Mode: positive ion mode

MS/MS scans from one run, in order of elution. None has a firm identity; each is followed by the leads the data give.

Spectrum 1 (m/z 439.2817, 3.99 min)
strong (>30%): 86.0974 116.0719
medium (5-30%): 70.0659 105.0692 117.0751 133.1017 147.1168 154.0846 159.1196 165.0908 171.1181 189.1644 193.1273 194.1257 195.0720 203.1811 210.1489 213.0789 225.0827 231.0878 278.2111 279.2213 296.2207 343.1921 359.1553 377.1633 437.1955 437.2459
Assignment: Best ion formula, uncertain: C23H39N2O6+.
Annotated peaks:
70.0659: C4H8N+
86.0974: C5H12N+
105.0692: C8H9+
133.1017: C10H13+
147.1168: C11H15+
165.0908: C10H13O2+
171.1181: C13H15+
189.1644: C14H21+
203.1811: C15H23+
210.1489: C12H20NO2+
213.0789: C13H11NO2+•
231.0878: C10H15O6+
278.2111: C17H28NO2+ (loss of C6H11NO4)
296.2207: C17H30NO3+ (loss of C6H9NO3)
343.1921: C21H27O4+ (loss of C2H12N2O2)
Chance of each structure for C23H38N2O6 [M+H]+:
CCC(C)C(NC(=O)CC1CCC(=O)C1CCCCCO)C(=O)N1CCCC1C(=O)O (in silico) (17%)
none of these (83%)

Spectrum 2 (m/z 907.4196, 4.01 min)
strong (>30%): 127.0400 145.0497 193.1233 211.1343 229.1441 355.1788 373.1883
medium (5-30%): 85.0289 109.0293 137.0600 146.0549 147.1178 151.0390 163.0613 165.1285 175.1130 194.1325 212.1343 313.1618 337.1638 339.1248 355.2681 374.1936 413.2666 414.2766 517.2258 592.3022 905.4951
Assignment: Small ions: 165.1285 C11H17O+, 147.1178 C11H15+, 127.0400 C6H7O3+, 109.0293 C6H5O2+, 85.0289 C4H5O2+.

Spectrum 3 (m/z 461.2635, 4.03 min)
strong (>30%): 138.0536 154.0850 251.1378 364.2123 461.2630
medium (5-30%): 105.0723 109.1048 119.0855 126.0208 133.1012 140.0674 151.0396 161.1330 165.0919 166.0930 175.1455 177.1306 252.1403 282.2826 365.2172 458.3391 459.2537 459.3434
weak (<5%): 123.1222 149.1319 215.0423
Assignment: Best ion formula, uncertain: C23H38N2NaO6+. Another ion of the same compound would help confirm this.
Annotated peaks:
119.0855: C9H11+
133.1012: C10H13+
138.0536: C5H9NNaO2+
140.0674: C5H11NNaO2+
149.1319: C11H17+
151.0396: C8H7O3+
154.0850: C6H13NNaO2+
161.1330: C12H17+
165.0919: C10H13O2+
215.0423: C9H8N2NaO3+
461.2630: C23H38N2NaO6+ (precursor)

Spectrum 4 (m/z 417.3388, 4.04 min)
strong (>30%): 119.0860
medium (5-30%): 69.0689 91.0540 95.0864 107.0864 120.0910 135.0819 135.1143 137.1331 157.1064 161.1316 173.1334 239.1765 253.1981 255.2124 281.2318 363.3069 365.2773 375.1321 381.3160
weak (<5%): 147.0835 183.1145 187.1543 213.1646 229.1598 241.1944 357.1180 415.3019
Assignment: Best ion formula, uncertain: C27H45O3+.
Annotated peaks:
69.0689: C5H9+
91.0540: C7H7+
95.0864: C7H11+
107.0864: C8H11+
119.0860: C9H11+
137.1331: C10H17+
173.1334: C13H17+
213.1646: C16H21+
229.1598: C16H21O+ (loss of C11H24O2)
241.1944: C18H25+ (loss of C9H20O3)
255.2124: C19H27+ (loss of C8H18O3)
363.3069: C27H39+ (loss of 3 H2O)
381.3160: C27H41O+ (loss of 2 H2O)
Chance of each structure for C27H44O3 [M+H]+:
20S,23-dihydroxycholecalciferol, C=C1CCC(O)CC1=CC=C1CCCC2(C)C1CCC2C(C)(O)CC(O)CC(C)C (16%)
Calcitriol, C=C1C(=CC=C2CCCC3(C)C2CCC3C(C)CCCC(C)(C)O)CC(O)CC1O (13%)
Secalciferol, C=C1CCC(O)CC1=CC=C1CCCC2(C)C1CCC2C(C)CCC(O)C(C)(C)O (13%)
Tacalcitol, C=C1C(=CC=C2CCCC3(C)C2CCC3C(C)CCC(O)C(C)C)CC(O)CC1O (7%)
20S,24S-dihydroxycholecalciferol, C=C1CCC(O)CC1=CC=C1CCCC2(C)C1CCC2C(C)(O)CCC(O)C(C)C (7%)
none of these (44%)

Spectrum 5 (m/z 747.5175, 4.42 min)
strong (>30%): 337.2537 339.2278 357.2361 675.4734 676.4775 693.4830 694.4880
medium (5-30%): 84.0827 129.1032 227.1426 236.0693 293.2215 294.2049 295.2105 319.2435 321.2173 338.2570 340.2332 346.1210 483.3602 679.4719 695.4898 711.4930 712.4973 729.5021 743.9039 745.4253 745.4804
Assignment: Losses from the precursor: 3 H2O to 693.4830. Small ions: 129.1032 C6H13N2O+.

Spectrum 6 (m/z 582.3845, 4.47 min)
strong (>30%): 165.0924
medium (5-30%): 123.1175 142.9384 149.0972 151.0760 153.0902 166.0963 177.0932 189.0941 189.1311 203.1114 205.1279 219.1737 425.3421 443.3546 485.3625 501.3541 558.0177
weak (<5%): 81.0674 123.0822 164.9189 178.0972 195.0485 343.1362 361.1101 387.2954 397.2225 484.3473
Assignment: Small ions: 165.0924 C10H13O2+, 149.0972 C10H13O+, 123.1175 C9H15+.

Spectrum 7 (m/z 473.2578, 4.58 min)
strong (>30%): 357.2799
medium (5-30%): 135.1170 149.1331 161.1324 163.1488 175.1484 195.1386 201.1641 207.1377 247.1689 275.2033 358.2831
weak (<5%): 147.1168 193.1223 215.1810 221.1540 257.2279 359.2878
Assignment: Ion formula C24H41O7S+; adduct and structure open.

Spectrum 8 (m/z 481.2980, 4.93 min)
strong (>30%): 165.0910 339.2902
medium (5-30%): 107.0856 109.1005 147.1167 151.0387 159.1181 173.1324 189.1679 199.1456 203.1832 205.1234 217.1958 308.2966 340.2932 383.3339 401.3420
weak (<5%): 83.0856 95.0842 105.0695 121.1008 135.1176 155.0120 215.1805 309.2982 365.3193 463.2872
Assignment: Small ions: 173.1324 C13H17+, 159.1181 C12H15+, 147.1167 C11H15+, 107.0856 C8H11+.
